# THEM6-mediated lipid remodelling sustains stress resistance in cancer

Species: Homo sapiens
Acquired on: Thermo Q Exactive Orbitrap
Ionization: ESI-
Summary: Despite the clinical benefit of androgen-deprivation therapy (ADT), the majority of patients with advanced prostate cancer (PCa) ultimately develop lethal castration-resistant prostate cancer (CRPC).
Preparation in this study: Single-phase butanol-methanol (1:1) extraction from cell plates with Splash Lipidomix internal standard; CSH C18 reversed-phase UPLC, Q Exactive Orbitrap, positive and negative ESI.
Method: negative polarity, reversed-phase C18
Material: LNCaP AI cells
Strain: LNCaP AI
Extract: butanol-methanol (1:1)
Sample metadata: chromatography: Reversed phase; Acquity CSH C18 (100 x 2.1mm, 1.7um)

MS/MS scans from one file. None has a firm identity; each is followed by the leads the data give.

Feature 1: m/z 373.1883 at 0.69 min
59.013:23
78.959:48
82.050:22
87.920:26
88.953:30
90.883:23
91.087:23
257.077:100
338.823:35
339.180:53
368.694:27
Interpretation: Best ion formula, uncertain: C18H29O8-. Some main peaks are unassigned, so the spectrum may be mixed.

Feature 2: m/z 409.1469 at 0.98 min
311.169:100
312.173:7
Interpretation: Tentative formulas, best first: C20H27ClN2O3P- (score 0.13, explains 79%). Mass differences fit H3PO4 to 311.169.

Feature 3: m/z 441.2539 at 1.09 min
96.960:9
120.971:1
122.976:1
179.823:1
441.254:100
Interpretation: Best ion formula, uncertain: C20H41O8S-. Class: Organic sulfuric acids and derivatives.
Assigned peaks: m/z 96.960 HO4S-; m/z 122.976 C2H3O4S-; m/z 441.254 C20H41O8S- precursor
Chance of each structure for C20H42O8S [M-H]-: 0.33 CCCCCCCCCCCCOCCOCCOCCOCCOS(=O)(=O)O; 0.05 1,1-bis(2-ethoxyethoxy)dodecyl hydrogen sulfate, CCCCCCCCCCCC(OCCOCC)(OCCOCC)OS(=O)(=O)O; 0.04 CCCCCCCCCCOCCOCCOCCOCC(CC)OS(=O)(=O)O; 0.58 something else

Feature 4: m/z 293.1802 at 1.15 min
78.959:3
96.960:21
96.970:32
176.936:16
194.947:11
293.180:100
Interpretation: Likely inorganic or metal-containing ion.

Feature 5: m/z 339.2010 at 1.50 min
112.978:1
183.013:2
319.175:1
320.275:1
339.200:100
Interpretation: Best ion formula, uncertain: C19H31O3S-.
Assigned peaks: m/z 183.013 C8H7O3S-; m/z 339.200 C19H31O3S- precursor
Chance of each structure for C19H32O3S [M-H]-: 0.10 4-tridecan-3-ylbenzenesulfonic acid, CCCCCCCCCCC(CC)c1ccc(S(=O)(=O)O)cc1; 0.03 4-(5-methyldodecan-3-yl)benzenesulfonic acid, CCCCCCCC(C)CC(CC)c1ccc(S(=O)(=O)O)cc1; 0.87 something else

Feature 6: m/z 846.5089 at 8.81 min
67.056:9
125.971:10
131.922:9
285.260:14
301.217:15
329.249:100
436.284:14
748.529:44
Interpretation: Mass differences fit H3PO4 to 748.529.

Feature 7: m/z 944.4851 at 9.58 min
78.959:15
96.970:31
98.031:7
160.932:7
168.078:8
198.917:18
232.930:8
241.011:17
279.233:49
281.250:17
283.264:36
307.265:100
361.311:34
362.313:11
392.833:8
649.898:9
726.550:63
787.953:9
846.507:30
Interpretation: Mass differences fit H3PO4 to 846.507.

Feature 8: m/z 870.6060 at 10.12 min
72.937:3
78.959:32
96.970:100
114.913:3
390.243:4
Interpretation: Best ion formula, uncertain: C51H85NO8P-.
Assigned peaks: m/z 78.959 O3P-; m/z 96.970 H2O4P-; m/z 390.243 C19H37NO5P-

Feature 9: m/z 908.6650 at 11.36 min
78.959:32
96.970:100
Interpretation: A weak lead: PI-Cer 42:0;O3, C48H96NO12P, [M-H]-.
Assigned peaks: m/z 78.959 O3P-; m/z 96.970 H2O4P-

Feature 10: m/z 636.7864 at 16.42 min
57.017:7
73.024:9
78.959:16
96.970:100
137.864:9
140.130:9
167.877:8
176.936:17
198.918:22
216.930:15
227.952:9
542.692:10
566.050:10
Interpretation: Likely inorganic or metal-containing ion.
